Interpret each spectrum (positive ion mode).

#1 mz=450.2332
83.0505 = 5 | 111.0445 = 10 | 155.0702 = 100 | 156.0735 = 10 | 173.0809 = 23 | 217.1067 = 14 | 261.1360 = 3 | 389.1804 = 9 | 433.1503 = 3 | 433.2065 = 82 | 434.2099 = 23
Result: [M+NH4]+ of C20H32O10, probably 1,4,7,14,17,20-hexaoxacyclohexacosane-8,13,21,26-tetrone, O=C1CCCCC(=O)OCCOCCOC(=O)CCCCC(=O)OCCOCCO1. Class: Carboxylic acids and derivatives. Confidence 0.74. Retention 0.5 min.
Ranked candidates for C20H32O10 [M+NH4]+: 1,4,7,14,17,20-hexaoxacyclohexacosane-8,13,21,26-tetrone, O=C1CCCCC(=O)OCCOCCOC(=O)CCCCC(=O)OCCOCCO1, p=0.74; other, p=0.26
Annotated peaks: 83.0505: C5H7O+; 111.0445: C6H7O2+; 155.0702: C8H11O3+; 173.0809: C8H13O4+; 217.1067: C10H17O5+; 389.1804: C18H29O9+ (C2H7NO lost); 433.2065: C20H33O10+ (NH3 lost)

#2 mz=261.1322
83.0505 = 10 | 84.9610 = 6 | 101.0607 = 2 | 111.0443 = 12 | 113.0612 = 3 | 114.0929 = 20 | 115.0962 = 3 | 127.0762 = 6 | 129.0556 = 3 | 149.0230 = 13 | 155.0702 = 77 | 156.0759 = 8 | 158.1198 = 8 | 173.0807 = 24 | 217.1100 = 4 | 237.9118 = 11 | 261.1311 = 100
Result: Reads as magnesium adduct ion (MgC12H19N3O2+). Confidence 0.65. Retention 0.9 min.

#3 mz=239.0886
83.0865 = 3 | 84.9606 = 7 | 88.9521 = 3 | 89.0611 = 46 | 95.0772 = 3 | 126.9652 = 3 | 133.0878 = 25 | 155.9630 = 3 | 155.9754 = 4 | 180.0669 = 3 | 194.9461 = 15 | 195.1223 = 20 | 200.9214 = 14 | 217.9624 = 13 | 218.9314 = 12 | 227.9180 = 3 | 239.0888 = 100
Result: The ion is C10H16NaO5+. This ion alone may not settle the call. Retention 0.6 min.

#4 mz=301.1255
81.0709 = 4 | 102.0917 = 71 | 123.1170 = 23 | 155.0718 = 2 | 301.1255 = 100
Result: Ion C13H18N4NaO3+, likely [M+Na]+ of C13H18N4O3; structure open. This ion alone may not settle the call. Confidence 0.76. Retention 0.9 min.
Annotated peaks: 81.0709: C6H9+; 102.0917: C5H12NO+; 123.1170: C9H15+; 301.1255: precursor

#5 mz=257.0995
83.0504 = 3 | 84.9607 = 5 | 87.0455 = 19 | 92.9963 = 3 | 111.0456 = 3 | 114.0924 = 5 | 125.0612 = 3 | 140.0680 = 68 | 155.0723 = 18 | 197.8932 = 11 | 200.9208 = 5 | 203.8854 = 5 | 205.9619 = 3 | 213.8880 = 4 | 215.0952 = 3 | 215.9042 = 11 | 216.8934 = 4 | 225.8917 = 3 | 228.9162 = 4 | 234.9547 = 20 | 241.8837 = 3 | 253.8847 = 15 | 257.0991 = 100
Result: Tentative composition C10H18NaO6+. This ion alone may not settle the call. Retention 0.5 min.

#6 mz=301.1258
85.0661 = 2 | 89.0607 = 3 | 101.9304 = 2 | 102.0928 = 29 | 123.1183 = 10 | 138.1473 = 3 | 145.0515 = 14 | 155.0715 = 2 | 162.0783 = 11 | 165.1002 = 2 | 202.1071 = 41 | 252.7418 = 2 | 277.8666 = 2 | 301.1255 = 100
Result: Fragments with one fitting formula: 123.1183 C9H15+, 89.0607 C4H9O2+. No confident formula. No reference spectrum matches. Retention 0.5 min.

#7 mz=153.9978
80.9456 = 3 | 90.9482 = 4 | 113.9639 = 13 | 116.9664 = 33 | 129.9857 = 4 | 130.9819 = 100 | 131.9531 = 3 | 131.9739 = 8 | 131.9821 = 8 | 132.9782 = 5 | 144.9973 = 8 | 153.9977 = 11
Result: Reads as inorganic or metal-containing ion. Confidence 0.80. Retention 0.5 min.

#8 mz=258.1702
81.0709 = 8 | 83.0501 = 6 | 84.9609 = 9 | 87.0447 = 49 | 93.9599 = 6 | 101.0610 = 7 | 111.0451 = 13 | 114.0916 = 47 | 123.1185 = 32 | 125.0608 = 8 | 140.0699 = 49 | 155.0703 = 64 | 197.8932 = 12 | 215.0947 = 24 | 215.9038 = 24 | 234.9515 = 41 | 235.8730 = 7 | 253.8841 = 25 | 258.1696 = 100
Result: Tentative composition C13H24NO4+. A better scan would help confirm this. Confidence 0.70. Retention 0.9 min.
Ranked candidates for C13H23NO4 [M+H]+: 4-oxo-4-(2,2,6,6-tetramethylpiperidin-4-yl)oxybutanoic acid, CC1(C)CC(OC(=O)CCC(=O)O)CC(C)(C)N1, p=0.11; other, p=0.89
Annotated peaks: 81.0709: C6H9+; 83.0501: C5H7O+; 87.0447: C4H7O2+; 101.0610: C5H9O2+; 111.0451: C6H7O2+; 114.0916: C6H12NO+; 123.1185: C9H15+; 125.0608: C7H9O2+; 140.0699: C7H10NO2+; 155.0703: C8H11O3+; 258.1696: precursor

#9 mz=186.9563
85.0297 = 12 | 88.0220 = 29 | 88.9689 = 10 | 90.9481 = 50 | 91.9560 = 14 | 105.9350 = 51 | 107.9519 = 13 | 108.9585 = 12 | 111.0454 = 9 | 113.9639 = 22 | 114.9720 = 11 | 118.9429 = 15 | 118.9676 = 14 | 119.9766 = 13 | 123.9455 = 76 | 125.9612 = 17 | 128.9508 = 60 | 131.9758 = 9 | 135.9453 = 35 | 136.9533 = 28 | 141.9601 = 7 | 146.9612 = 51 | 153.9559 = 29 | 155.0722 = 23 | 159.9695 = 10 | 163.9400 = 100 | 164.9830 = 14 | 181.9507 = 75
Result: Reads as inorganic or metal-containing ion. Confidence 0.80. Retention 0.9 min.

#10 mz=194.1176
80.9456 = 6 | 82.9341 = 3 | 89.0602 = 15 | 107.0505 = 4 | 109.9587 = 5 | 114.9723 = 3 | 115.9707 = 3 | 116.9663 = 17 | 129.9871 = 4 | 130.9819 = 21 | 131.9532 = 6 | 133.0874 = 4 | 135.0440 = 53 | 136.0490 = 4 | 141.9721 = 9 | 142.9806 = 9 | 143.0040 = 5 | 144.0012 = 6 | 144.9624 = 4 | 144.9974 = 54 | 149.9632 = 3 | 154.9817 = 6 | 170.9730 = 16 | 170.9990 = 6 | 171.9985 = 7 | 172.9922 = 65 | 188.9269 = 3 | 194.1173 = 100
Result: Tentative composition C11H16NO2+. Much of the strong signal is not assigned to this ion. Retention 0.5 min.

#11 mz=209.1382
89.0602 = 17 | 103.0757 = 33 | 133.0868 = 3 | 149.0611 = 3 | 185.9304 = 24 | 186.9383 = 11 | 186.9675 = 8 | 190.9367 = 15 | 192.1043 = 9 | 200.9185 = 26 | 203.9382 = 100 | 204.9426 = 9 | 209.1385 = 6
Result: The ion is C9H21O5+. Much of the strong signal is not assigned to this ion. Retention 0.6 min.

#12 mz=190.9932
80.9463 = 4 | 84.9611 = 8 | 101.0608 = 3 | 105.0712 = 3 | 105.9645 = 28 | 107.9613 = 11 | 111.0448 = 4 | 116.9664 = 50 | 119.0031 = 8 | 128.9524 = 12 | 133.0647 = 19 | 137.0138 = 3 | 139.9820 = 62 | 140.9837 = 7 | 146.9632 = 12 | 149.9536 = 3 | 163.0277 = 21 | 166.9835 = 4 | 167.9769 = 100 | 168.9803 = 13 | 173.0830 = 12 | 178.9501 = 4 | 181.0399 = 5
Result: Reads as inorganic or metal-containing ion. Confidence 0.80. Retention 0.7 min.

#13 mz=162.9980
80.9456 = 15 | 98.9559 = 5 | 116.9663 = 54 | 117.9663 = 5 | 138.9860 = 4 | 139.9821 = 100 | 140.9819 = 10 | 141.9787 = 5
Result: Reads as inorganic or metal-containing ion. Confidence 0.80. Retention 0.9 min.

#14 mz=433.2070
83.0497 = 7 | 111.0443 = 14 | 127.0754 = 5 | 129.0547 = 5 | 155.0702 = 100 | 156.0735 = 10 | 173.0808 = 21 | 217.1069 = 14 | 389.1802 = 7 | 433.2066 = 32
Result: [M+H]+ of C20H32O10; best candidate, uncertain: 1,4,7,14,17,20-hexaoxacyclohexacosane-8,13,21,26-tetrone, O=C1CCCCC(=O)OCCOCCOC(=O)CCCCC(=O)OCCOCCO1. Class: Carboxylic acids and derivatives. Confidence 0.67. Retention 0.9 min.
Ranked candidates for C20H32O10 [M+H]+: 1,4,7,14,17,20-hexaoxacyclohexacosane-8,13,21,26-tetrone, O=C1CCCCC(=O)OCCOCCOC(=O)CCCCC(=O)OCCOCCO1, p=0.67; other, p=0.33
Annotated peaks: 83.0497: C5H7O+; 111.0443: C6H7O2+; 127.0754: C7H11O2+; 129.0547: C6H9O3+; 155.0702: C8H11O3+; 173.0808: C8H13O4+; 217.1069: C10H17O5+; 389.1802: C18H29O9+ (C2H4O lost); 433.2066: precursor

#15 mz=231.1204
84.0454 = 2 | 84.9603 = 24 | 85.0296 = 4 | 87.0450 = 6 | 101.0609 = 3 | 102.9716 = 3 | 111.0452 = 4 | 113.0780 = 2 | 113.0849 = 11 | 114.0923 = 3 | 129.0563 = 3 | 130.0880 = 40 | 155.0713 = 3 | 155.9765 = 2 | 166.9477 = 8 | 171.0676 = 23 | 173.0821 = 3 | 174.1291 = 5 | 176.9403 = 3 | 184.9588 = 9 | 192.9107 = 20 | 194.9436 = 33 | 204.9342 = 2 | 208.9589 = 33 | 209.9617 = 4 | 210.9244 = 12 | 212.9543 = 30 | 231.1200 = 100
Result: Tentative composition C9H20NaO5+. A better scan would help confirm this. Much of the strong signal is not assigned to this ion. Retention 0.4 min.

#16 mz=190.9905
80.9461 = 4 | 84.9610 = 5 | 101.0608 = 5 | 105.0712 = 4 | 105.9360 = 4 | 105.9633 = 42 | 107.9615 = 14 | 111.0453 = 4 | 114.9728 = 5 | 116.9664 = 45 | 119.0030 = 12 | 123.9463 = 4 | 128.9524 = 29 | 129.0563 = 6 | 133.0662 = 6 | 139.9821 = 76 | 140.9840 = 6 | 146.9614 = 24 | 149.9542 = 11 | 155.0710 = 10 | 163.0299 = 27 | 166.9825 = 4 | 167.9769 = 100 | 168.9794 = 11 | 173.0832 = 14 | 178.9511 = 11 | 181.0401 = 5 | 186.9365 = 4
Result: Reads as inorganic or metal-containing ion. Confidence 0.80. Retention 0.6 min.

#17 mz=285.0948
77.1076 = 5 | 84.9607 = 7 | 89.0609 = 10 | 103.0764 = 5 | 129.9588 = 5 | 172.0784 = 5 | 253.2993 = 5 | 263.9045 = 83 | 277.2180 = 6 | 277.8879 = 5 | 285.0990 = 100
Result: Tentative composition C11H18NaO7+. This ion alone may not settle the call. Retention 0.6 min.

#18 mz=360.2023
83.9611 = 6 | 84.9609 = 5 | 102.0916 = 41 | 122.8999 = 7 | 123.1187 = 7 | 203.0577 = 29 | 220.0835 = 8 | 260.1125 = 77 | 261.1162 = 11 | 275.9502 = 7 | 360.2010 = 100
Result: Tentative composition C17H30NO7+. A better scan would help confirm this. Confidence 0.81. Retention 0.9 min.
Annotated peaks: 102.0916: C5H12NO+; 123.1187: C9H15+; 203.0577: C8H11O6+; 220.0835: C8H14NO6+; 260.1125: C11H18NO6+; 360.2010: precursor

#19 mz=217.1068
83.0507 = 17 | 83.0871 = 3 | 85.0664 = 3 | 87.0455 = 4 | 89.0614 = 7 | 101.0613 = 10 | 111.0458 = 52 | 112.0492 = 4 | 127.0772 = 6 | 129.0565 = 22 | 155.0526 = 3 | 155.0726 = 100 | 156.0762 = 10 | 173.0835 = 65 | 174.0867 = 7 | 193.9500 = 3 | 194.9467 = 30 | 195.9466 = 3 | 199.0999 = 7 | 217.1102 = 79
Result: [M+H]+ of C10H16O5; best candidate, uncertain: Lactone G (AA-DEG), O=C1CCCCC(=O)OCCOCCO1. Confidence 0.63. Retention 0.8 min.
Ranked candidates for C10H16O5 [M+H]+: Lactone G (AA-DEG), O=C1CCCCC(=O)OCCOCCO1, p=0.63; other, p=0.37
Annotated peaks: 83.0507: C5H7O+; 89.0614: C4H9O2+; 101.0613: C5H9O2+; 111.0458: C6H7O2+; 127.0772: C7H11O2+ (C3H6O3 lost); 129.0565: C6H9O3+ (C4H8O2 lost); 155.0726: C8H11O3+ (C2H6O2 lost); 173.0835: C8H13O4+ (C2H4O lost); 217.1102: precursor

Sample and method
Sample origin: Homo sapiens
Acquired on: Q Exactive
Study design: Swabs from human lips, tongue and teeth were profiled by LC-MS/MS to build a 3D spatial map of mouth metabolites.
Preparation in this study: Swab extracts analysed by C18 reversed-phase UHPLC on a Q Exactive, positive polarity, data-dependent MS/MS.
Material: mouth swab
Method: C18 RP-UHPLC, Q Exactive, positive mode
Data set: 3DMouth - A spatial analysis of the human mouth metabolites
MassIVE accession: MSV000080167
